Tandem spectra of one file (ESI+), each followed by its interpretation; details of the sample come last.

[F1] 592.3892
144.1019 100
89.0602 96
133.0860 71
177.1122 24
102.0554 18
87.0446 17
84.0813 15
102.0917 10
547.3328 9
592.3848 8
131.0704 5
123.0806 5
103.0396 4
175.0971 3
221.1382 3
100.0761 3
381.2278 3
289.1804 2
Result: Best ion formula, uncertain: C26H58NO13+. Class: Organooxygen compounds. This scan alone may not settle the call. RT 266 s.

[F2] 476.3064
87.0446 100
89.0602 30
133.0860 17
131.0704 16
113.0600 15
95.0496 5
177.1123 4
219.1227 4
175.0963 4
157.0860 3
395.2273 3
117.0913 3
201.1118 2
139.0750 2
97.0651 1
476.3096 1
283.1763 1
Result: Main product ions: 133.0860 C6H13O3+, 131.0704 C6H11O3+, 89.0602 C4H9O2+, 87.0446 C4H7O2+. [M+NH4]+ of C20H42O11; best candidate, uncertain: decaethylene glycol, OCCOCCOCCOCCOCCOCCOCCOCCOCCOCCO. Class: Organooxygen compounds. RT 283 s.
Structure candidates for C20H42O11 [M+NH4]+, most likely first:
  decaethylene glycol, OCCOCCOCCOCCOCCOCCOCCOCCOCCOCCO (0.56)
  COC(COCCOCCOCCOCCOCCOCCOCCOCCO)OC (0.03)
  not listed (0.41)

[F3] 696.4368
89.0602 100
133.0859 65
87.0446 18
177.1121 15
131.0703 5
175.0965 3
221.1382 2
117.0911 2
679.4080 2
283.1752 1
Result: Fragments: 133.0859 C6H13O3+, 89.0602 C4H9O2+, 87.0446 C4H7O2+. Likely HO-PEG15-OH, OCCOCCOCCOCCOCCOCCOCCOCCOCCOCCOCCOCCOCCOCCOCCO (C30H62O16, [M+NH4]+). Class: Organooxygen compounds. RT 292 s.
Structure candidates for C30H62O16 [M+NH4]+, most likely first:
  HO-PEG15-OH, OCCOCCOCCOCCOCCOCCOCCOCCOCCOCCOCCOCCOCCOCCOCCO (0.89)
  not listed (0.11)

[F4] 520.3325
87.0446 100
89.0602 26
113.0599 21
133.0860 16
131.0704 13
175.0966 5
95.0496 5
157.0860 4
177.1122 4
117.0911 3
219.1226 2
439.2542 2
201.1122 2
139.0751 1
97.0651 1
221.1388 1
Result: Peaks explained: 113.0599 C6H9O2+, 89.0602 C4H9O2+, 87.0446 C4H7O2+. [M+NH4]+ of C22H46O12; best candidate, uncertain: undecaethylene glycol, OCCOCCOCCOCCOCCOCCOCCOCCOCCOCCOCCO. Class: Organooxygen compounds. RT 294 s.
Structure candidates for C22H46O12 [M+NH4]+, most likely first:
  undecaethylene glycol, OCCOCCOCCOCCOCCOCCOCCOCCOCCOCCOCCO (0.55)
  not listed (0.45)

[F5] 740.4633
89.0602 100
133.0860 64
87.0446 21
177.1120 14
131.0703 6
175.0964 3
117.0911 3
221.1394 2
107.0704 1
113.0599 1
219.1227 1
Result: Assigned ions: 177.1120 C8H17O4+, 133.0860 C6H13O3+, 131.0703 C6H11O3+, 89.0602 C4H9O2+, 87.0446 C4H7O2+. Likely HO-PEG16-OH, OCCOCCOCCOCCOCCOCCOCCOCCOCCOCCOCCOCCOCCOCCOCCOCCO (C32H66O17, [M+NH4]+). Class: Organooxygen compounds. RT 300 s.
Structure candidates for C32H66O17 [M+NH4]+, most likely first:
  HO-PEG16-OH, OCCOCCOCCOCCOCCOCCOCCOCCOCCOCCOCCOCCOCCOCCOCCOCCO (0.84)
  not listed (0.16)

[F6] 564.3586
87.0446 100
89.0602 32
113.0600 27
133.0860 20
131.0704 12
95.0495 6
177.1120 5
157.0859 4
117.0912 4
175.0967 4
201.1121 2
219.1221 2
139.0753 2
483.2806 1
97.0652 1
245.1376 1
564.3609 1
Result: Likely dodecaethylene glycol, OCCOCCOCCOCCOCCOCCOCCOCCOCCOCCOCCOCCO (C24H50O13, [M+NH4]+). Class: Organooxygen compounds. RT 304 s.
Structure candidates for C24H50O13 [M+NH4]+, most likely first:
  dodecaethylene glycol, OCCOCCOCCOCCOCCOCCOCCOCCOCCOCCOCCOCCO (0.86)
  not listed (0.14)

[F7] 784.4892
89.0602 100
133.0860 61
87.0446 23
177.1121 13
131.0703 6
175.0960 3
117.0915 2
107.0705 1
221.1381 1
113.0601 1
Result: Fragment formulas: 177.1121 C8H17O4+, 133.0860 C6H13O3+, 131.0703 C6H11O3+, 89.0602 C4H9O2+, 87.0446 C4H7O2+. Likely HO-PEG17-OH, OCCOCCOCCOCCOCCOCCOCCOCCOCCOCCOCCOCCOCCOCCOCCOCCOCCO (C34H70O18, [M+NH4]+). RT 307 s.
Structure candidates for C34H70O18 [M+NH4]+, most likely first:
  HO-PEG17-OH, OCCOCCOCCOCCOCCOCCOCCOCCOCCOCCOCCOCCOCCOCCOCCOCCOCCO (0.87)
  not listed (0.13)

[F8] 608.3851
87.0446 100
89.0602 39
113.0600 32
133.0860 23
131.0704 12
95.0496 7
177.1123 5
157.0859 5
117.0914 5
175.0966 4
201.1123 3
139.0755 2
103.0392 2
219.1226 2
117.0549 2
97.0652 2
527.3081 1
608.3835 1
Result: Peaks explained: 113.0600 C6H9O2+, 89.0602 C4H9O2+, 87.0446 C4H7O2+. Likely HO-PEG13-OH, OCCOCCOCCOCCOCCOCCOCCOCCOCCOCCOCCOCCOCCO (C26H54O14, [M+NH4]+). Class: Organooxygen compounds. RT 312 s.
Structure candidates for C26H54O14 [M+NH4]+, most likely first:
  HO-PEG13-OH, OCCOCCOCCOCCOCCOCCOCCOCCOCCOCCOCCOCCOCCO (0.79)
  not listed (0.21)

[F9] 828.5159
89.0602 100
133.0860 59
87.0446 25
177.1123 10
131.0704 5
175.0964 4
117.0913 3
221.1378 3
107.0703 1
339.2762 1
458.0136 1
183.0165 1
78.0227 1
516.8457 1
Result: Peaks explained: 177.1123 C8H17O4+, 133.0860 C6H13O3+, 89.0602 C4H9O2+, 87.0446 C4H7O2+. Likely OCCOCCOCCOCCOCCOCCOCCOCCOCCOCCOCCOCCOCCOCCOCCOCCOCCOCCO (C36H74O19, [M+NH4]+). Class: Organooxygen compounds. RT 313 s.
Structure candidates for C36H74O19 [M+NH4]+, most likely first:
  OCCOCCOCCOCCOCCOCCOCCOCCOCCOCCOCCOCCOCCOCCOCCOCCOCCOCCO (0.70)
  not listed (0.30)

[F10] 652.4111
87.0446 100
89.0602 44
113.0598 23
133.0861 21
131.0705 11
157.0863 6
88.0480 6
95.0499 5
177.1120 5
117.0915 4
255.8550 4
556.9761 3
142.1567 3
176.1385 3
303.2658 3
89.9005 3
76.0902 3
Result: Fragments: 113.0598 C6H9O2+, 89.0602 C4H9O2+, 87.0446 C4H7O2+. [M+NH4]+ of C28H58O15; best candidate, uncertain: HO-PEG14-OH, OCCOCCOCCOCCOCCOCCOCCOCCOCCOCCOCCOCCOCCOCCO. Class: Organooxygen compounds. RT 323 s.
Structure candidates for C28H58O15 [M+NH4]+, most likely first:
  HO-PEG14-OH, OCCOCCOCCOCCOCCOCCOCCOCCOCCOCCOCCOCCOCCOCCO (0.68)
  not listed (0.32)

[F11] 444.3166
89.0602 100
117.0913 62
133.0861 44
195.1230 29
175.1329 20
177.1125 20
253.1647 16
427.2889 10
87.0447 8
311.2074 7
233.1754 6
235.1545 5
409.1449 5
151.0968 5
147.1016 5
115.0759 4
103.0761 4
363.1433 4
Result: Likely formula C20H42O9 ([M+NH4]+, ion C20H46NO9+). Class: Organooxygen compounds. This scan alone may not settle the call. RT 327 s.

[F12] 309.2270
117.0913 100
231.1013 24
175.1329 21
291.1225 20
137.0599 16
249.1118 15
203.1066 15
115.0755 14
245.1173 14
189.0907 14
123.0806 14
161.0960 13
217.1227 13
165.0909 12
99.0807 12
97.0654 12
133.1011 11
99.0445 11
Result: Assigned ions: 175.1329 C9H19O3+, 137.0599 C8H9O2+, 117.0913 C6H13O2+, 115.0755 C6H11O2+. Tentatively PPG (5), CC(O)COC(C)COC(C)COC(C)COC(C)CO or a related isomer (C15H32O6, [M+H]+). RT 333 s.

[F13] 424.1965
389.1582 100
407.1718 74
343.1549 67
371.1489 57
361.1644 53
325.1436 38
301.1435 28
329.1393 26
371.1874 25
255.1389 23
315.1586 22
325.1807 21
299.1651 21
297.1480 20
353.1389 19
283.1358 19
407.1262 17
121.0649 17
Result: Assigned ions: 407.1718 C21H27O8+, 371.1489 C21H23O6+, 343.1549 C20H23O5+. Likely formula C21H26O8 ([M+NH4]+, ion C21H30NO8+). RT 342 s.

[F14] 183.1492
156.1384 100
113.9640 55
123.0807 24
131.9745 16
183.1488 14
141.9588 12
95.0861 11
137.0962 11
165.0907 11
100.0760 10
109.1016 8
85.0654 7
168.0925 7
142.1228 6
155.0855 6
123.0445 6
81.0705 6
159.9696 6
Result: Main product ions: 156.1384 C9H18NO+, 137.0962 C9H13O+, 123.0807 C8H11O+, 95.0861 C7H11+. Best ion formula, uncertain: C10H19N2O+. RT 345 s.

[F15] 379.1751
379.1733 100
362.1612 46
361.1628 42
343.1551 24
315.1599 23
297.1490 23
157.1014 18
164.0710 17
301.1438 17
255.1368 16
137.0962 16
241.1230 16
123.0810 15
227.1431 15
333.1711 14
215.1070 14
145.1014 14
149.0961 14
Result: Neutral losses: 2 H2O to 343.1551, CH2O2 to 333.1711, CH2O2 + H2O to 315.1599. Fragments with one fitting formula: 157.1014 C12H13+, 149.0961 C10H13O+, 145.1014 C11H13+, 137.0962 C9H13O+, 123.0810 C8H11O+. RT 353 s.

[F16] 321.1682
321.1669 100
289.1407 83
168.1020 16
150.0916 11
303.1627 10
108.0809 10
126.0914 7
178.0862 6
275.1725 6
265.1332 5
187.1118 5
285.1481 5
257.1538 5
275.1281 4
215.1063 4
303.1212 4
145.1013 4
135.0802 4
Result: Fragments with one fitting formula: 150.0916 C9H12NO+, 126.0914 C7H12NO+, 108.0809 C7H10N+. RT 362 s.

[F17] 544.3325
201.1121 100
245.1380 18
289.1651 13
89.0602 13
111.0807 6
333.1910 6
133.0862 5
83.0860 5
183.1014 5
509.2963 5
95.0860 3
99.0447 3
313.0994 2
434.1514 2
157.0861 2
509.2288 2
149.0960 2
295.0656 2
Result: Fragments: 289.1651 C14H25O6+, 245.1380 C12H21O5+, 201.1121 C10H17O4+, 89.0602 C4H9O2+. [M+NH4]+ of C24H46O12; best candidate, uncertain: O=C(CCCCCCC(=O)OCCOCCOCCOCCO)OCCOCCOCCOCCO. RT 366 s.
Structure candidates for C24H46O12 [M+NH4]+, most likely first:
  O=C(CCCCCCC(=O)OCCOCCOCCOCCO)OCCOCCOCCOCCO (0.61)
  not listed (0.39)

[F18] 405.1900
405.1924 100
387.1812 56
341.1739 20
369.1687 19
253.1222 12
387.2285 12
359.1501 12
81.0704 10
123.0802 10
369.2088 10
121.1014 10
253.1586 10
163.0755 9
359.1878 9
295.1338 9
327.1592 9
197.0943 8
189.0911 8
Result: Peaks explained: 387.1812 C22H27O6+, 359.1501 C20H23O6+, 253.1222 C17H17O2+, 81.0704 C6H9+. Likely formula C22H28O7 ([M+H]+, ion C22H29O7+). RT 371 s.

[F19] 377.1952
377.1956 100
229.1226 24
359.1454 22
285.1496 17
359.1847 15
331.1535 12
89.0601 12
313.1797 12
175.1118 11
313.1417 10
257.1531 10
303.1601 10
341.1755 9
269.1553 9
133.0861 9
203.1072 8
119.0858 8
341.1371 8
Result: Main product ions: 313.1797 C20H25O3+, 285.1496 C18H21O3+, 229.1226 C15H17O2+, 175.1118 C12H15O+. Likely formula C21H28O6 ([M+H]+, ion C21H29O6+). RT 377 s.

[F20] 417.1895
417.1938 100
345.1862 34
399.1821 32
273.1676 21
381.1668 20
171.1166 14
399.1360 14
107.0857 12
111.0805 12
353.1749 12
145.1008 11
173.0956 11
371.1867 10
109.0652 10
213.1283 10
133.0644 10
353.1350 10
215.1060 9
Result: Neutral losses: CH2O2 + H2O to 353.1749. Fragments with one fitting formula: 111.0805 C7H11O+, 109.0652 C7H9O+, 107.0857 C8H11+. RT 387 s.

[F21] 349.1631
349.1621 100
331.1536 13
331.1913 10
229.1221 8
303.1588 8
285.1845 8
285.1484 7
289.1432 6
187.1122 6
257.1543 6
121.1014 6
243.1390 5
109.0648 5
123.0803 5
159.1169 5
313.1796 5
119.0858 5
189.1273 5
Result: Neutral losses: H2O to 331.1536, CH2O2 to 303.1588, C2H4O2 to 289.1432, CH2O2 + H2O to 285.1484. Fragments with one fitting formula: 159.1169 C12H15+, 123.0803 C8H11O+, 121.1014 C9H13+, 119.0858 C9H11+, 109.0648 C7H9O+. RT 395 s.

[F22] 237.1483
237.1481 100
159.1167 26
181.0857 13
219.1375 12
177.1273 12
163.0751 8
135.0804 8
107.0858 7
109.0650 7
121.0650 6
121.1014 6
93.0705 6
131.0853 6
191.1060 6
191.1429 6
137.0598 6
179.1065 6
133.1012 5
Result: Likely formula C14H20O3 ([M+H]+, ion C14H21O3+). RT 395 s.

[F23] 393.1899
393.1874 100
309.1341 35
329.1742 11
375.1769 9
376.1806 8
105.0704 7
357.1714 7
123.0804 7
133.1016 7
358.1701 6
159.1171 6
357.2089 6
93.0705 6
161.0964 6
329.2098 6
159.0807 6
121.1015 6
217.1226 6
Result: Neutral losses: CH2O2 + H2O to 329.1742. Fragments with one fitting formula: 159.1171 C12H15+, 133.1016 C10H13+, 123.0804 C8H11O+, 105.0704 C8H9+, 93.0705 C7H9+. RT 397 s.

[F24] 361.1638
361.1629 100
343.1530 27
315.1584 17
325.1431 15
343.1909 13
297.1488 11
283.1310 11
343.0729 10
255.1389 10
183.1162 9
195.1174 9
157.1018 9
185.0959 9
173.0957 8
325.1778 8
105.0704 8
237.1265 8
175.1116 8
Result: Neutral losses: 2 H2O to 325.1431, CH2O2 to 315.1584, CH2O2 + H2O to 297.1488. Fragments with one fitting formula: 157.1018 C12H13+, 105.0704 C8H9+. RT 398 s.

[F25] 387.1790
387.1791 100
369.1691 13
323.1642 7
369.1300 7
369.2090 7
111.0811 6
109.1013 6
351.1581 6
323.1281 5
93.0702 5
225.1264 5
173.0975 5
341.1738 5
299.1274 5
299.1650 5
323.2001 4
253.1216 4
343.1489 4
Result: Likely formula C20H28O6 ([M+Na]+, ion C20H28NaO6+). This scan alone may not settle the call. RT 400 s.

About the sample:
Source given for the study: environmental samples
Instrument: Q Exactive
Preparation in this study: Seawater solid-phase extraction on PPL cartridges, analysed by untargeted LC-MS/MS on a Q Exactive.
Sample metadata: material: coastal sea water DOM; extract: PPL solid-phase extraction
Study: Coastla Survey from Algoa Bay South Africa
